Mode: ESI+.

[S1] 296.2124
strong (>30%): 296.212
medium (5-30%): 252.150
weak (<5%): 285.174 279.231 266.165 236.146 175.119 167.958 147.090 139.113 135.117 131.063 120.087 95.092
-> Ion formula probably C19H26N3+. It comes off at 259 s.

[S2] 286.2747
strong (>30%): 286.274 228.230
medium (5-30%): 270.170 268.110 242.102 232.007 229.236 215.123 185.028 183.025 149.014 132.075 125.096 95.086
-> Composition C17H36NO2+; not identified further. It comes off at 265 s.

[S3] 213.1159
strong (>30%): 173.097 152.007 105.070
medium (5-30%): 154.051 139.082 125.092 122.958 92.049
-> By mass alone: 105.070 C8H9+, 92.049 C6H6N+. It comes off at 543 s.

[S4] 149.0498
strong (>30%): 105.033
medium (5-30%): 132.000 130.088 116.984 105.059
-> Neutral losses: CO2 to 105.059. It comes off at 285 s.

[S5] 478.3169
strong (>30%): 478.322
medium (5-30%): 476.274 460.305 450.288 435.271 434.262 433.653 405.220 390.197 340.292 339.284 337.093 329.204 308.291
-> Neutral losses: H2O to 460.305, C2H4 to 450.288. It comes off at 383 s.

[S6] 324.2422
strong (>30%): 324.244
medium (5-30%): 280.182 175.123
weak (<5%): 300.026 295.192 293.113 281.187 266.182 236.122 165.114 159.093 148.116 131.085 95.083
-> Likely 4-[4-(diethylamino)benzenecarboximidoyl]-N,N-diethylaniline, CCN(CC)c1ccc(C(=N)c2ccc(N(CC)CC)cc2)cc1 (C21H29N3, [M+H]+). Confidence 0.73. It comes off at 297 s.
Peaks:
m/z 131.085 C10H11+ loss of C11H19N3
m/z 175.123 C11H15N2+ loss of C10H15N
m/z 280.182 C18H22N3+ loss of C3H8
m/z 324.244 C21H30N3+ (precursor)
Structure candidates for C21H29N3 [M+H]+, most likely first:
4-[4-(diethylamino)benzenecarboximidoyl]-N,N-diethylaniline, CCN(CC)c1ccc(C(=N)c2ccc(N(CC)CC)cc2)cc1 0.73
none of these 0.27

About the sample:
Sample origin: Homo sapiens
Acquired on: impact
Method: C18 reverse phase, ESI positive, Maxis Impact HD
Extract: ethanol-water (9:1)
Time: day 24
Material: feces
Clinical group: healthy
Project: Malawi Legume Study
Tags: Stool, metabolomics
MassIVE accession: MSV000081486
